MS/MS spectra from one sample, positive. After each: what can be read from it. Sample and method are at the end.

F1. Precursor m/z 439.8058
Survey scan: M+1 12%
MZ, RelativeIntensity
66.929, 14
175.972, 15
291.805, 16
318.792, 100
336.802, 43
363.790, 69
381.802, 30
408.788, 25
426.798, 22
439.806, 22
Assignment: Reads as inorganic or metal-containing ion. Confidence 0.80. Retention 24.9 min. Collision energy 21.

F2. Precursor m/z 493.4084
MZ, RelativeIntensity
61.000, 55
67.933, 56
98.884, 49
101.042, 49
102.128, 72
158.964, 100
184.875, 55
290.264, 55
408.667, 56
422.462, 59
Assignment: Ion formula probably C30H54NO4+. The selected precursor is its M+1 isotope peak. Retention 24.9 min. Collision energy 21.

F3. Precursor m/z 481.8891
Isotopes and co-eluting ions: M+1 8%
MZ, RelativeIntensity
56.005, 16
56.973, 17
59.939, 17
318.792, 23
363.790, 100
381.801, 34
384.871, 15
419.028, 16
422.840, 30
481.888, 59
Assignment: Reads as inorganic or metal-containing ion. This scan alone may not settle the call. Confidence 0.78. Retention 24.9 min. Collision energy 21.

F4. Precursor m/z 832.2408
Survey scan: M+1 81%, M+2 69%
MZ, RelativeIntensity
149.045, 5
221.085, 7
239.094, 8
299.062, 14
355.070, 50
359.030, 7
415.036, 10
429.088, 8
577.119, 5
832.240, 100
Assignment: Reads as siloxane background ion. Confidence 0.95. Retention 24.9 min. Collision energy 21.

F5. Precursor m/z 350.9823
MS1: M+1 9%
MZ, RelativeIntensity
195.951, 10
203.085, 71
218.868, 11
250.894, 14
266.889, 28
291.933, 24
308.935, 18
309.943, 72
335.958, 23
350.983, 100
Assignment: Reads as inorganic or metal-containing ion. Confidence 0.80. Retention 24.9 min. Collision energy 21.

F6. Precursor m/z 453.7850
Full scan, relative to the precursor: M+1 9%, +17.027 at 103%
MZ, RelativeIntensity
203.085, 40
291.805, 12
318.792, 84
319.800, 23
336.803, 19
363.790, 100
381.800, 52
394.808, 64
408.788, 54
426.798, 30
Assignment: Reads as inorganic or metal-containing ion. Confidence 0.80. Retention 25.0 min. Collision energy 21.

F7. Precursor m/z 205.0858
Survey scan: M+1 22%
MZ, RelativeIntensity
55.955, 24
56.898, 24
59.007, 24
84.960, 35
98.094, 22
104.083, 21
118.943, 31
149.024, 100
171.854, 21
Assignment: C12H13O3+; most likely C12H12O3 as [M+H]+. No structure assigned. Retention 24.9 min. Collision energy 21.

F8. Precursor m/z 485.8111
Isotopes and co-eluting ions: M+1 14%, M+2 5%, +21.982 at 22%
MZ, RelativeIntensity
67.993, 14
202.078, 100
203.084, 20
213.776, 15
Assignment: Reads as inorganic or metal-containing ion. This scan alone may not settle the call. Confidence 0.78. Retention 24.9 min. Collision energy 21.

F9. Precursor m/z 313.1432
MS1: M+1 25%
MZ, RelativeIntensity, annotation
149.024, 15, C8H5O3+
202.077, 100, C16H10+•
203.085, 35, C16H11+
252.719, 14, 
266.825, 16, 
Assignment: C19H21O4+; most likely C19H20O4 as [M+H]+. No structure assigned. Confidence 0.75. Retention 24.9 min. Collision energy 21.

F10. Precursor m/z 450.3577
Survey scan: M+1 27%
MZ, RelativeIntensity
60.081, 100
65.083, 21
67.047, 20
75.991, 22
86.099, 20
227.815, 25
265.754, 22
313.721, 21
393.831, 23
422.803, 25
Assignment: Ion formula probably C27H48NO4+. Much of the strong signal is not assigned to this ion. Retention 25.0 min. Collision energy 21.

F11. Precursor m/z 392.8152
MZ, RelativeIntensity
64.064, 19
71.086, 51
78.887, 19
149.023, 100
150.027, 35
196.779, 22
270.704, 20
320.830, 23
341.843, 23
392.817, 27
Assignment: Unassigned. The spectrum may be mixed. Retention 24.8 min. Collision energy 21.

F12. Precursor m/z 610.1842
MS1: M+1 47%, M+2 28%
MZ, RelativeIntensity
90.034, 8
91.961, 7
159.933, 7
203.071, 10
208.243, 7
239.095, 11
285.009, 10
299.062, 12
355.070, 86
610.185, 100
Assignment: Reads as siloxane background ion. This scan alone may not settle the call. Confidence 0.93. Retention 25.0 min. Collision energy 21.

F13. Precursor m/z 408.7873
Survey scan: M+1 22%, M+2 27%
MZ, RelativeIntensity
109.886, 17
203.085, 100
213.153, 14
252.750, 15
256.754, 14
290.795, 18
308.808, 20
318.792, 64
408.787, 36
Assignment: Reads as inorganic or metal-containing ion. Confidence 0.80. Retention 24.9 min. Collision energy 21.

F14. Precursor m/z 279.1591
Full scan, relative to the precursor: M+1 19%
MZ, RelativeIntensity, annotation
57.070, 13, C4H9+
69.959, 10, 
71.086, 10, C5H11+
105.088, 9, 
136.084, 8, 
149.023, 100, C8H5O3+
167.034, 20, C8H7O4+
203.086, 49, 
279.160, 11, C16H23O4+ (precursor)
Assignment: [M+H]+ of C16H22O4; best candidate, uncertain: MEHP, CCCCC(CC)COC(=O)c1ccccc1C(=O)O. Likely class: Benzene and substituted derivatives. Confidence 0.64. Retention 25.0 min. Collision energy 21.
Ranked candidates for C16H22O4 [M+H]+: MEHP, CCCCC(CC)COC(=O)c1ccccc1C(=O)O, p=0.64 | Octyl hydrogen phthalate, CCCCCCCCOC(=O)c1ccccc1C(=O)O, p=0.04 | other, p=0.32

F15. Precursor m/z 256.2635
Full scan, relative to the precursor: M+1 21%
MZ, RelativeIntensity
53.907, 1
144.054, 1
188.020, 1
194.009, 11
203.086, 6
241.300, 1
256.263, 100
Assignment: Ion formula probably C16H34NO+. Another ion of the same compound would help confirm this. Retention 25.0 min. Collision energy 21.

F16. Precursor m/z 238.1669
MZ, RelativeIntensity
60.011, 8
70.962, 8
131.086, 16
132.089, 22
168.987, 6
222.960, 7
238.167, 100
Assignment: The ion is C18H21+. The selected precursor is its M+1 isotope peak. Retention 25.0 min. Collision energy 21.

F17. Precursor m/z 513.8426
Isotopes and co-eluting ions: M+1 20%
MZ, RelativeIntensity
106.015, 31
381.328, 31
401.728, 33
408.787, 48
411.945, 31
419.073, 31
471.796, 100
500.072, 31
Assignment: Reads as inorganic or metal-containing ion. This scan alone may not settle the call. Confidence 0.78. Retention 25.0 min. Collision energy 21.

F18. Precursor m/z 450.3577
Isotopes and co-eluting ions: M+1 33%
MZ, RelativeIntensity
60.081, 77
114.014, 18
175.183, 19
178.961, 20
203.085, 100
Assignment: Ion formula probably C27H48NO4+. This scan alone may not settle the call. Retention 24.8 min. Collision energy 21.

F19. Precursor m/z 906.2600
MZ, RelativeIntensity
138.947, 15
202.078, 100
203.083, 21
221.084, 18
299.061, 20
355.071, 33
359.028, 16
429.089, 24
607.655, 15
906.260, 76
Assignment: Reads as siloxane background ion. Confidence 0.95. Retention 24.9 min. Collision energy 21.

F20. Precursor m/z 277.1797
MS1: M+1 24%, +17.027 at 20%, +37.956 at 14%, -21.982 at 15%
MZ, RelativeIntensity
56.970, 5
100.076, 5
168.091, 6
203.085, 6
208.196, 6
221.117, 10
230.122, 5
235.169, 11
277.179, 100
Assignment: Ion formula probably C17H25O3+. Retention 24.9 min. Collision energy 21.

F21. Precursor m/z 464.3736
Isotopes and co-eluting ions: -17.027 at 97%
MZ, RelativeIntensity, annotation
74.096, 100, C4H12N+
161.083, 48, C10H11NO+•
358.013, 46, 
363.910, 40, 
388.947, 44, 
Assignment: Ion formula probably C28H50NO4+. Confidence 0.54. Retention 24.9 min. Collision energy 21.

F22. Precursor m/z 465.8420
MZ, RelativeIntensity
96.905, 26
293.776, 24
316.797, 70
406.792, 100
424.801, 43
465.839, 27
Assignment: Reads as inorganic or metal-containing ion. Confidence 0.80. Retention 25.0 min. Collision energy 21.

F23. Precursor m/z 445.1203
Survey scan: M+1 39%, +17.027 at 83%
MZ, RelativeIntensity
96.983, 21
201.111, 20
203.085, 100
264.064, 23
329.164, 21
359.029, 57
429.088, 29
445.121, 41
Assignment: Reads as siloxane background ion. This scan alone may not settle the call. Confidence 0.93. Retention 24.9 min. Collision energy 21.

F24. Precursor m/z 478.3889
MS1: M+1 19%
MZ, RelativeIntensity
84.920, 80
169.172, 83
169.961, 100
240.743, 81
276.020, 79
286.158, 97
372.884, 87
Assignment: Ion formula probably C29H52NO4+. This scan alone may not settle the call. Much of the strong signal is not assigned to this ion. Retention 25.0 min. Collision energy 21.

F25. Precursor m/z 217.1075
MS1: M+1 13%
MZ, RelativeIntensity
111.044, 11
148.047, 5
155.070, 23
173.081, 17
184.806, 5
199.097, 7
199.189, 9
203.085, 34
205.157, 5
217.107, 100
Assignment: Precursor loses H2O to 199.097. Retention 25.0 min. Collision energy 21.

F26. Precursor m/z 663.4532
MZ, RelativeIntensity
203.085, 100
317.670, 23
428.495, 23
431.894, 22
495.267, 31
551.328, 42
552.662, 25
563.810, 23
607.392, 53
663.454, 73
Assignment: Tentatively Tris(2,4-di-tert-butylphenyl)phosphate, CC(C)(C)c1ccc(OP(=O)(Oc2ccc(C(C)(C)C)cc2C(C)(C)C)Oc2ccc(C(C)(C)C)cc2C(C)(C)C)c(C(C)(C)C)c1 or a related isomer (C42H63O4P, [M+H]+). Retention 25.0 min. Collision energy 21.

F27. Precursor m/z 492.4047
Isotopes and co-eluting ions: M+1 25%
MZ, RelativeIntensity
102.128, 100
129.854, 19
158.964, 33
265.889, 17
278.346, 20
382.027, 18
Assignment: Ion formula probably C30H54NO4+. Much of the strong signal is not assigned to this ion. Retention 24.9 min. Collision energy 21.

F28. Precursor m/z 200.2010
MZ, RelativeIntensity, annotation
47.015, 2, 
74.096, 3, C4H12N+
140.143, 28, C9H18N+
200.201, 100, C12H26NO+ (precursor)
Assignment: C12H26NO+; most likely C12H25NO as [M+H]+. No structure assigned. Confidence 0.72. Retention 24.9 min. Collision energy 21.

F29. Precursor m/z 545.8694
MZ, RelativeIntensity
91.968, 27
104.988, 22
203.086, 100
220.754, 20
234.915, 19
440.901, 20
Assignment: Reads as inorganic or metal-containing ion. Confidence 0.65. Retention 25.0 min. Collision energy 21.

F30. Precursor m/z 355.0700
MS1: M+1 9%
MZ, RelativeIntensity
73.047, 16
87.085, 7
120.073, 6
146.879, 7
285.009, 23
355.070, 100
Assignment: Reads as siloxane background ion. This scan alone may not settle the call. Confidence 0.93. Retention 24.9 min. Collision energy 21.

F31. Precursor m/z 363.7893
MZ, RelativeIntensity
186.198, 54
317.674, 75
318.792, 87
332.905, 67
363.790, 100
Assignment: Reads as inorganic or metal-containing ion. Confidence 0.65. Retention 25.0 min. Collision energy 21.

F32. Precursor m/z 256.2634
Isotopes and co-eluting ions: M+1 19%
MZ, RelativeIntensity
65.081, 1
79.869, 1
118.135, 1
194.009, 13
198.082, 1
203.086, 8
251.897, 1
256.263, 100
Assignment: Ion formula probably C16H34NO+. Another ion of the same compound would help confirm this. Retention 24.9 min. Collision energy 21.

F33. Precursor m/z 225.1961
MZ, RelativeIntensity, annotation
87.059, 2, 
100.112, 5, C6H14N+
102.128, 2, C6H16N+
112.079, 2, 
136.827, 2, 
190.216, 2, 
225.196, 100, C13H25N2O+ (precursor)
Assignment: [M+H]+ of C13H24N2O; best candidate, uncertain: Dicyclohexylurea, O=C(NC1CCCCC1)NC1CCCCC1. Confidence 0.52. Retention 24.9 min. Collision energy 21.
Ranked candidates for C13H24N2O [M+H]+: Dicyclohexylurea, O=C(NC1CCCCC1)NC1CCCCC1, p=0.52 | other, p=0.48

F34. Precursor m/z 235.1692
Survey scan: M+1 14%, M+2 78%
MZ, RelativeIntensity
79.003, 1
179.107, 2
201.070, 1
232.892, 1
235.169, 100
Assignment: Ion formula probably C15H23O2+. Retention 25.0 min. Collision energy 21.

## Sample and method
Sample origin: Homo sapiens; human cytomegalovirus
Instrument: Thermo Orbitrap Exploris 240
Preparation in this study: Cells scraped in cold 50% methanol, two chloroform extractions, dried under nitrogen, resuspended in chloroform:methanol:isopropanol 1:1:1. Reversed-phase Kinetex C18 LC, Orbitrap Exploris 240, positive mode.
Time: 72 hours post infection
Strain: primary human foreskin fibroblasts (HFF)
Material: cultured primary fibroblast cells
Treatment: HCMV infection with vehicle (water)
Method: positive mode, reversed phase C18
Title: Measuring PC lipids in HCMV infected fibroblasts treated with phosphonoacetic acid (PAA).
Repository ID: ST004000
